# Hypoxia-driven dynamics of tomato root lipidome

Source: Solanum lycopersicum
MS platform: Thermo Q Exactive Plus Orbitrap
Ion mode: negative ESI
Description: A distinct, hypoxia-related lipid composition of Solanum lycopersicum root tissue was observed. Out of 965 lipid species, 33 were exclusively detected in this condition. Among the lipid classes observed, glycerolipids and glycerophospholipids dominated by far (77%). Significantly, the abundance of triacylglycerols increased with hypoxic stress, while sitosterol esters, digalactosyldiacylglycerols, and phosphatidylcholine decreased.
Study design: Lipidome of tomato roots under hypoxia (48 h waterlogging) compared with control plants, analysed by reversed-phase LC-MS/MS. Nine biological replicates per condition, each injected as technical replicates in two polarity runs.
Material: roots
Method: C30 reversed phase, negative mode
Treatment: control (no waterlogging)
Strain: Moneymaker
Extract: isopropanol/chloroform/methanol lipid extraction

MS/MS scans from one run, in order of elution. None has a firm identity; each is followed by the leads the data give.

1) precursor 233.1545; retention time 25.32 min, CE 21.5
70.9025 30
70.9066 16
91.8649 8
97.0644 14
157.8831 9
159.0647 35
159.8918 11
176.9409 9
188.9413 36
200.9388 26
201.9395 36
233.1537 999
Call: Reads as inorganic or metal-containing ion. A better scan would help confirm this. Confidence 0.78.

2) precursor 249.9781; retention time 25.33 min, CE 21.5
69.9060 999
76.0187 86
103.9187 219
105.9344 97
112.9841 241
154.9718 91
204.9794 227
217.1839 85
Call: Reads as inorganic or metal-containing ion. Confidence 0.80. The spectrum may be mixed.

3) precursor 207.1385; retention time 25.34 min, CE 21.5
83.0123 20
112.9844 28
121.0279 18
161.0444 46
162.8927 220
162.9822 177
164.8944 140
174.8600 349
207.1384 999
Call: Ion formula C13H19O2-; adduct and structure open. May be an in-source fragment. The spectrum may be mixed.

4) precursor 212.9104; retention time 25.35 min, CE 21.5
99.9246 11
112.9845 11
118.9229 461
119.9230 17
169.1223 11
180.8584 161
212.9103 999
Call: Reads as inorganic or metal-containing ion. Confidence 0.80.

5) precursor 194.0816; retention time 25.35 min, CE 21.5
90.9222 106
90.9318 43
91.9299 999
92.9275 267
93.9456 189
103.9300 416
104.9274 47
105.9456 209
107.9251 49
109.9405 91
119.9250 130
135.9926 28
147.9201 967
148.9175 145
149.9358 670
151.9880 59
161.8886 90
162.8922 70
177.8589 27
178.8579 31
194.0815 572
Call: Reads as inorganic or metal-containing ion. Confidence 0.80. The spectrum may be mixed.

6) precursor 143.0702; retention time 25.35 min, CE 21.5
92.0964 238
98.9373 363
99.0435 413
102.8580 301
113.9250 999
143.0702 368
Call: Reads as inorganic or metal-containing ion. A better scan would help confirm this. Confidence 0.78. The spectrum may be mixed.

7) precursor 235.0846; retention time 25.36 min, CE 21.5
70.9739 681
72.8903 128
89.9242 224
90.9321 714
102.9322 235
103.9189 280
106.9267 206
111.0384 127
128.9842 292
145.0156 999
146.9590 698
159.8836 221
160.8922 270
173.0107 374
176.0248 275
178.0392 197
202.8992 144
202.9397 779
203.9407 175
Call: Reads as inorganic or metal-containing ion. A better scan would help confirm this. Confidence 0.78.

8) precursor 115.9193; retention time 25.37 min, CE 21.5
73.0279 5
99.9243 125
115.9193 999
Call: Reads as inorganic or metal-containing ion. A better scan would help confirm this. Confidence 0.78.

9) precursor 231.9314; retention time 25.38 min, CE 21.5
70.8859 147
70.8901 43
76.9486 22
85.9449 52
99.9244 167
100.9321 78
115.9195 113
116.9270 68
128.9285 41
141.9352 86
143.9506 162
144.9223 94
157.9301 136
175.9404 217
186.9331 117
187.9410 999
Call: Reads as inorganic or metal-containing ion. Confidence 0.80.

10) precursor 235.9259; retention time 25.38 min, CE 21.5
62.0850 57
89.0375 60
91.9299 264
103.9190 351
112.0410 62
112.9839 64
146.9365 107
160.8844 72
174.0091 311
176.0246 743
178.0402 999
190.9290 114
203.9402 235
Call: Reads as inorganic or metal-containing ion. Confidence 0.80.

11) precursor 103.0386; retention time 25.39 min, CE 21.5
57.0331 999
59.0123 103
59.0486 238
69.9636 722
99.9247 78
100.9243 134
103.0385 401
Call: Mass differences fit CO2 to 59.0486, CH2O2 to 57.0331.

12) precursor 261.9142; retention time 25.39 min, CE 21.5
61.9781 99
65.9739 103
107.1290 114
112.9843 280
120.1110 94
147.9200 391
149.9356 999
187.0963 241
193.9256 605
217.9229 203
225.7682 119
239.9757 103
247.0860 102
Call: Reads as inorganic or metal-containing ion. Confidence 0.80.

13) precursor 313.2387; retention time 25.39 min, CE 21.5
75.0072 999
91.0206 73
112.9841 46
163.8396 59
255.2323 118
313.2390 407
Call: C18H33O4-; most likely C18H34O4 as [M-H]-. No structure assigned. Much of the strong signal is not assigned to this ion.

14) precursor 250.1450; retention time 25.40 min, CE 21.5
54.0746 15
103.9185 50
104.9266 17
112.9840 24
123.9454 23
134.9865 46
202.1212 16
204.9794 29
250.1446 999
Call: Reads as inorganic or metal-containing ion. Confidence 0.80.

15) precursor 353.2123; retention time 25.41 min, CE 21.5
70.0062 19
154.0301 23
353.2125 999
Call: Best ion formula, uncertain: C23H29O3-. A better scan would help confirm this.

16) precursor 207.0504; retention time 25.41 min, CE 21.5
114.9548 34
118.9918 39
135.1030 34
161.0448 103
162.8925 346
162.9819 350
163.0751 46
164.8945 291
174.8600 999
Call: Reads as inorganic or metal-containing ion. Confidence 0.80. The spectrum may be mixed.
